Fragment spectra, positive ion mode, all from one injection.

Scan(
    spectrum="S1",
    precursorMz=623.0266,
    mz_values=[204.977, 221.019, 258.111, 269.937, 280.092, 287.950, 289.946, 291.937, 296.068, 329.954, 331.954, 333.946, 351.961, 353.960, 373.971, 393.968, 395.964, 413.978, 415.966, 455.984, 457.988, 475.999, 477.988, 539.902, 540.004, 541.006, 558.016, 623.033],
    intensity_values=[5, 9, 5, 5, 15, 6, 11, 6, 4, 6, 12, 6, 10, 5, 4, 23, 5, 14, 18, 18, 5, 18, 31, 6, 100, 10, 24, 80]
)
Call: Reads as inorganic or metal-containing ion. This scan alone may not settle the call. Elutes at 36 s.

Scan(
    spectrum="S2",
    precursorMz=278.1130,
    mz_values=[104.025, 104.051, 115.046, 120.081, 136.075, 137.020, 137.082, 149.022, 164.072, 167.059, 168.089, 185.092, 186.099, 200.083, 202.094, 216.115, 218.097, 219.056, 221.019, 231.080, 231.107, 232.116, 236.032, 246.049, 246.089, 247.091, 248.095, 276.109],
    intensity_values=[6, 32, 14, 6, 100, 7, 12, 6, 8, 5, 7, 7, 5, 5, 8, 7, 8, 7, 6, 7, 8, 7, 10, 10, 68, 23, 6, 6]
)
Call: Mass differences fit CH4O to 246.089. Candidate ion formulas, none certain: C13H16N3O4+, score 0.58; C11H21NO5P+, score 0.13. Top candidate: [M+H]+ of C13H15N3O4. If C13H16N3O4+: fragment formulas: 246.089 C12H12N3O3+, 216.115 C12H14N3O+, 185.092 C8H13N2O3+, 164.072 C9H10NO2+, 136.075 C8H10NO+, 120.081 C8H10N+, 104.051 C7H6N+. Elutes at 59 s.

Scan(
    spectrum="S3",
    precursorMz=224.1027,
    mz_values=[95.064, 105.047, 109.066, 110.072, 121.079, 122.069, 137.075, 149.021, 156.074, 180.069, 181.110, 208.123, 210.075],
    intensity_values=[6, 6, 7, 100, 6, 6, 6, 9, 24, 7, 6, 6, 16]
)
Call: Best ion formula, uncertain: C10H14N3O3+. This ion alone may not settle the call. Elutes at 87 s.
Peak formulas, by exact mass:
- 110.072 C5H8N3+ (C5H6O3 lost)
- 109.066 C7H9O+ (C3H5N3O2 lost)

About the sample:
Source given for the study: animalia
Acquired on: maXis
Preparation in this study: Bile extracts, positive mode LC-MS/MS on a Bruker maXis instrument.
Material: bile
Method: positive mode LC-MS/MS, maXis
Title: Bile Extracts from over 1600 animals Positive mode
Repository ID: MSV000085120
